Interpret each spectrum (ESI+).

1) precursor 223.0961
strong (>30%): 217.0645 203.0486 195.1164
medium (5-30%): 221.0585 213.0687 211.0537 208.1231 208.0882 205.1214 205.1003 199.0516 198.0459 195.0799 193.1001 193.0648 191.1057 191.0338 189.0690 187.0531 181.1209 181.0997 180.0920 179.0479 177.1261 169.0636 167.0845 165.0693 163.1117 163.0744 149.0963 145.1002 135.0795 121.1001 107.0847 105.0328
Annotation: Composition C12H15O4+; not identified further. This scan alone may not settle the call. Retention time: 14.0 min.

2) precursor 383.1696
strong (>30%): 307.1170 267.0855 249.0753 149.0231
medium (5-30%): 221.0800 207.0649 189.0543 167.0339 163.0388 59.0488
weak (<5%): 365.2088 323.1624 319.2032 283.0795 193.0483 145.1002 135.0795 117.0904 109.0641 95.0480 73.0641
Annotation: C19H27O8+; most likely C19H26O8 as [M+H]+. No structure assigned. (p = 0.83). Retention time: 13.2 min.
Fragment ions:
  307.1170: C16H19O6+ (C3H8O2 lost)
  267.0855: C13H15O6+
  249.0753: C13H13O5+
  221.0800: C12H13O4+
  207.0649: C11H11O4+
  189.0543: C11H9O3+
  167.0339: C8H7O4+
  163.0388: C9H7O3+
  149.0231: C8H5O3+
  59.0488: C3H7O+

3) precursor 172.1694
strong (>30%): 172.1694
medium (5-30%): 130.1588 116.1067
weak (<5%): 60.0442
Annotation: [M+H]+ of C10H21NO, probably N,N-Dibutylacetamide, CCCCN(CCCC)C(C)=O. (p = 0.71). Retention time: 13.0 min.
Structure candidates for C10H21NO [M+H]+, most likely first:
  N,N-Dibutylacetamide, CCCCN(CCCC)C(C)=O 71%
  none of these 29%
Fragment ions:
  172.1694: C10H22NO+ (precursor)
  130.1588: C8H20N+ (C2H2O lost)
  116.1067: C6H14NO+ (C4H8 lost)
  60.0442: C2H6NO+

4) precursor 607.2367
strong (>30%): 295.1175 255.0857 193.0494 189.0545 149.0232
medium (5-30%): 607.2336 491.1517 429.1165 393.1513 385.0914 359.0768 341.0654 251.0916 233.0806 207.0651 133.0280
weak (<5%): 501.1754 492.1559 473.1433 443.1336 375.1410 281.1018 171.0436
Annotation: Tentative composition C28H40NaO13+. This scan alone may not settle the call. (p = 0.62). Retention time: 13.4 min.
Fragment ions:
  607.2336: C28H40NaO13+ (precursor)
  491.1517: C22H28NaO11+
  393.1513: C18H26NaO8+
  295.1175: C15H19O6+
  255.0857: C12H15O6+
  251.0916: C13H15O5+
  233.0806: C13H13O4+
  207.0651: C11H11O4+
  193.0494: C10H9O4+
  189.0545: C11H9O3+
  149.0232: C8H5O3+
  133.0280: C8H5O2+

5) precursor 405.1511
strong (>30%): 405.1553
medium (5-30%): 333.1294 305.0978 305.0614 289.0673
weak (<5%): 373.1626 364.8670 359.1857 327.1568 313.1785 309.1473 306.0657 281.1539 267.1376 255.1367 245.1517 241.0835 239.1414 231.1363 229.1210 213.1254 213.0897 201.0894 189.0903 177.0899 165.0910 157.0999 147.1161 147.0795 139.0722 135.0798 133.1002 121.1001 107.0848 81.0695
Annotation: Low-mass fragments fit 165.0910 C10H13O2+, 147.1161 C11H15+, 135.0798 C9H11O+, 107.0848 C8H11+, 81.0695 C6H9+. Retention time: 13.2 min.

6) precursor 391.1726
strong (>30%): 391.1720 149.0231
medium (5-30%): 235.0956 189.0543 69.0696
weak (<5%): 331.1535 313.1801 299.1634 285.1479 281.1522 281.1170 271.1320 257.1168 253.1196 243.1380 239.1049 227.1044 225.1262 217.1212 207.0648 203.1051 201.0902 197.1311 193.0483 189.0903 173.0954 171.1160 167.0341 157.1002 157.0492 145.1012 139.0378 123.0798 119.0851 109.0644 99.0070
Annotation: Tentative composition C19H28NaO7+. This scan alone may not settle the call. (p = 0.63). Retention time: 13.0 min.
Fragment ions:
  391.1720: C19H28NaO7+ (precursor)
  235.0956: C13H15O4+
  189.0543: C11H9O3+
  167.0341: C8H7O4+
  149.0231: C8H5O3+
  69.0696: C5H9+

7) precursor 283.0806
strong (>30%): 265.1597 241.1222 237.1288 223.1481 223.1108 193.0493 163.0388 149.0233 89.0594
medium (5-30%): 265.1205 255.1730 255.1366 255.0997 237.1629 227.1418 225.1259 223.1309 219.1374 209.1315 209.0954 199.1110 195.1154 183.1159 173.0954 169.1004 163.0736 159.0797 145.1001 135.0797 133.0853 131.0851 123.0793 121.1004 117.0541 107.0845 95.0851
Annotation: C13H15O7+; most likely C13H14O7 as [M+H]+. No structure assigned. Retention time: 13.2 min.

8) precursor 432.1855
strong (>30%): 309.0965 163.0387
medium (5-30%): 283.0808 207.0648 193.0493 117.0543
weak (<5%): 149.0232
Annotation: C19H30NO10+; most likely C19H26O10 as [M+NH4]+. No structure assigned. Much of the strong signal is not assigned to this ion. Retention time: 13.2 min.

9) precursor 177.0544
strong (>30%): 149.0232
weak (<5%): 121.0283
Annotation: [M+H-H2O]+ of C10H10O4; best candidate, uncertain: Monoethyl phthalate, CCOC(=O)c1ccccc1C(=O)O. (p = 0.63). Retention time: 13.9 min.
Structure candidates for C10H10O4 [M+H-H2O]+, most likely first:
  Monoethyl phthalate, CCOC(=O)c1ccccc1C(=O)O 63%
  none of these 37%
Fragment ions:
  149.0232: C8H5O3+ (C2H4 lost)

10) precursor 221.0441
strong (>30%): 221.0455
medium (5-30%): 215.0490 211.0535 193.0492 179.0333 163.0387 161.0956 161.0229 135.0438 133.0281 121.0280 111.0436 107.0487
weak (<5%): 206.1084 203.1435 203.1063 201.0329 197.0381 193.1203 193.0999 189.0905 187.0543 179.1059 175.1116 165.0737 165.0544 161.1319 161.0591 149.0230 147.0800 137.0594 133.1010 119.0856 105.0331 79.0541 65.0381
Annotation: Ranked ion formulas (unconfirmed): C11H9O5+ (60% of fragment height). Assuming C11H9O5+: main product ions: 193.0492 C10H9O4+, 179.0333 C9H7O4+, 165.0544 C9H9O3+, 163.0387 C9H7O3+, 161.0229 C9H5O3+, 149.0230 C8H5O3+, 137.0594 C8H9O2+, 135.0438 C8H7O2+, 133.0281 C8H5O2+, 121.0280 C7H5O2+, 107.0487 C7H7O+, 105.0331 C7H5O+, 65.0381 C5H5+. Neutral losses: CO to 193.0492, C2H2O to 179.0333, C2H4O2 to 161.0229, C3H2O3 to 135.0438. Retention time: 12.9 min.

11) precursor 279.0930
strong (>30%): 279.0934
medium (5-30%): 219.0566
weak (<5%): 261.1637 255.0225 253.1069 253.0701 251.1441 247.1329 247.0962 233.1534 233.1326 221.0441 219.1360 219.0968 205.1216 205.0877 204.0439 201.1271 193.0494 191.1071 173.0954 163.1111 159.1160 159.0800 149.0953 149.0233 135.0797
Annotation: Composition C18H16OP+; not identified further. Retention time: 13.5 min.

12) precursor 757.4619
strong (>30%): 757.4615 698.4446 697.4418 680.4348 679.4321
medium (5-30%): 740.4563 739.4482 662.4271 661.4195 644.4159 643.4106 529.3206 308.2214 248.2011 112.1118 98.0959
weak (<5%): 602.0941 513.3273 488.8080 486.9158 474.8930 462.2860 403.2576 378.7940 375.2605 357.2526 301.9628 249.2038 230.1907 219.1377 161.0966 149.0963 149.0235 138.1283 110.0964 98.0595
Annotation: Tentative composition C42H65N2O10+. This scan alone may not settle the call. (p = 0.81). Retention time: 13.8 min.
Fragment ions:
  757.4615: C42H65N2O10+ (precursor)
  697.4418: C40H61N2O8+ (C2H4O2 lost)
  680.4348: C37H62NO10+ (C5H3N lost)
  679.4321: C40H59N2O7+ (C2H6O3 lost)
  662.4271: C40H58N2O6+•
  661.4195: C40H57N2O6+ (C2H8O4 lost)
  644.4159: C37H58NO8+
  643.4106: C40H55N2O5+
  403.2576: C23H35N2O4+
  308.2214: C18H30NO3+
  248.2011: C16H26NO+
  161.0966: C11H13O+
  149.0963: C10H13O+
  138.1283: C9H16N+
  112.1118: C7H14N+
  110.0964: C7H12N+
  98.0959: C6H12N+

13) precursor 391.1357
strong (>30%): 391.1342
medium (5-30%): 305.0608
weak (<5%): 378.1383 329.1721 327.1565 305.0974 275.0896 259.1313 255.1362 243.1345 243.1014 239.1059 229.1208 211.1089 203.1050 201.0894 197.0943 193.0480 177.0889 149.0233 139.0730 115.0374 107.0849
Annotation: C18H24NaO8+; most likely C18H24O8 as [M+Na]+. No structure assigned. Retention time: 13.2 min.

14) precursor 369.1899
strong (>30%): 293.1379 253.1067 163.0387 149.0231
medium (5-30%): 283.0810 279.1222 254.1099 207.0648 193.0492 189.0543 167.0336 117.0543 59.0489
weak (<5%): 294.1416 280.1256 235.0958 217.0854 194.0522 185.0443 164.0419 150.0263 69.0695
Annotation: C19H29O7+; most likely C19H28O7 as [M+H]+. No structure assigned. (p = 0.77). Retention time: 13.2 min.
Fragment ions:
  293.1379: C16H21O5+ (C3H8O2 lost)
  283.0810: C13H15O7+ (C6H14 lost)
  279.1222: C15H19O5+ (C4H10O2 lost)
  253.1067: C13H17O5+
  235.0958: C13H15O4+
  207.0648: C11H11O4+
  193.0492: C10H9O4+
  189.0543: C11H9O3+
  167.0336: C8H7O4+
  163.0387: C9H7O3+
  149.0231: C8H5O3+
  117.0543: C5H9O3+
  59.0489: C3H7O+

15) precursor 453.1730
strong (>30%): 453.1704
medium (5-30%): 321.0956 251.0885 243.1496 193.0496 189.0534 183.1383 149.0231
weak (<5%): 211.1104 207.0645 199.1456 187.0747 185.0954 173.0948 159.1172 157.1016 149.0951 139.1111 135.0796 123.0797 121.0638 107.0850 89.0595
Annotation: Low-mass fragments fit 139.1111 C9H15O+, 123.0797 C8H11O+, 107.0850 C8H11+, 89.0595 C4H9O2+. Commonly read as 89.0595 (polyethylene glycol unit), though other structures fit. Retention time: 13.6 min.

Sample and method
Source given for the study: environmental samples
MS platform: Q Exactive
Preparation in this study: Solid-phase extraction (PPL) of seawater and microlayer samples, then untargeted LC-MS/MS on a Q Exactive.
Setting: seaspray mesocosm
Material: dissolved organic matter
Extract: solid-phase extraction (PPL)
Study: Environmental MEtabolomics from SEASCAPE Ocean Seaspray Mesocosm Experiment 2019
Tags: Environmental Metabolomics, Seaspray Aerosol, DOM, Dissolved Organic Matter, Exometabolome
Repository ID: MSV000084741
